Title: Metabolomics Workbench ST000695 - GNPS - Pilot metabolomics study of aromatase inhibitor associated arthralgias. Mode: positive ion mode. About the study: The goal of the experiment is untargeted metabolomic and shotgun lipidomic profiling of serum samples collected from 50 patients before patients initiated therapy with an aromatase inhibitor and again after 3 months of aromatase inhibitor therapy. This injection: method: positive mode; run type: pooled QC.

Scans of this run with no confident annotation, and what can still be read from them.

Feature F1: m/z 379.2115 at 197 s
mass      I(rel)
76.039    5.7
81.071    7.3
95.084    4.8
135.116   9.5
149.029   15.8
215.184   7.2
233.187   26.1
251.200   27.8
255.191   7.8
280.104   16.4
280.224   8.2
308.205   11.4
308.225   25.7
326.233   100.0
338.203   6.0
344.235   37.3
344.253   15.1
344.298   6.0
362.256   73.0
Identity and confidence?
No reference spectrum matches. No formula scored well. Small ions: 81.071 C6H9+, 76.039 C2H6NO2+.

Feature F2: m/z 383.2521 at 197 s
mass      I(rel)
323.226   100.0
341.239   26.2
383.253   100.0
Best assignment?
Tentative composition C20H40KO4+. This ion alone may not settle the call.

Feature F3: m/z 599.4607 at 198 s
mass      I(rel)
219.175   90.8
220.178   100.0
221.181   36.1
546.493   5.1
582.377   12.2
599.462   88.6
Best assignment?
Tentative composition C36H64NaO5+. This ion alone may not settle the call.

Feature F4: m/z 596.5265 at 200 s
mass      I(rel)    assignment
219.176   3.3
402.197   7.9
429.375   3.1
525.465   8.2       C36H61O2+ loss of H9NO3
543.481   21.8      C36H63O3+ loss of 2 H2O + NH3
561.487   100.0     C36H65O4+ loss of H2O + NH3
579.494   42.3      C36H67O5+ loss of NH3
Annotation?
Tentative composition C36H70NO5+.

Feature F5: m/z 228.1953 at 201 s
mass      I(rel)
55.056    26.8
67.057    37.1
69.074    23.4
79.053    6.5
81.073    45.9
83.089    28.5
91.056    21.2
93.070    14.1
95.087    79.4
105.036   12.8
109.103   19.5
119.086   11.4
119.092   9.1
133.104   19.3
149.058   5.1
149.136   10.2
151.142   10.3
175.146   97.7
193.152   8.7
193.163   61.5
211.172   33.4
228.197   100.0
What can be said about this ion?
Ion formula C13H26NO2+; adduct and structure open. This scan alone may not settle the call. Much of the strong signal is not assigned to this ion.

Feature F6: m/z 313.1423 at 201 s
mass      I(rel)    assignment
69.076    5.8
81.072    3.1
83.088    3.2
91.056    96.0
121.028   15.4      C7H5O2+ loss of C12H16O2
149.022   100.0     C8H5O3+ loss of C11H16O
205.088   22.5      C12H13O3+ loss of C7H8O
313.140   9.3
Best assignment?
Likely Benzyl butyl phthalate, CCCCOC(=O)c1ccccc1C(=O)OCc1ccccc1 or a close isomer (C19H20O4, [M+H]+).
Ranked candidates for C19H20O4 [M+H]+: Benzyl butyl phthalate, CCCCOC(=O)c1ccccc1C(=O)OCc1ccccc1, p=45%; something else, p=55%

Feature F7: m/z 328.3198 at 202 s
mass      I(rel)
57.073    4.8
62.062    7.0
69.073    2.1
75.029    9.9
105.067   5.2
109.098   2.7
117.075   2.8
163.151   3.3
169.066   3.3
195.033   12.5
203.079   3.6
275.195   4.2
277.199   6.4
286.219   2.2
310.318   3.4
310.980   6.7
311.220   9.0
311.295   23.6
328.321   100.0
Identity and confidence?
Ion formula C20H42NO2+; adduct and structure open.

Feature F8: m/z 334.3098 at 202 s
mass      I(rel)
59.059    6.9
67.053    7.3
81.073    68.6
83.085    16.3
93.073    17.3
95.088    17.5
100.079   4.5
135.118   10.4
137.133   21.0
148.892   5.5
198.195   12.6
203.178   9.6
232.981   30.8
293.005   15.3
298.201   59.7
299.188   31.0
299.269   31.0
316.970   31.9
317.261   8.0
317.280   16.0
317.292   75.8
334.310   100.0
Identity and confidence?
Ion formula C22H40NO+; adduct and structure open. This scan alone may not settle the call. Much of the strong signal is not assigned to this ion.
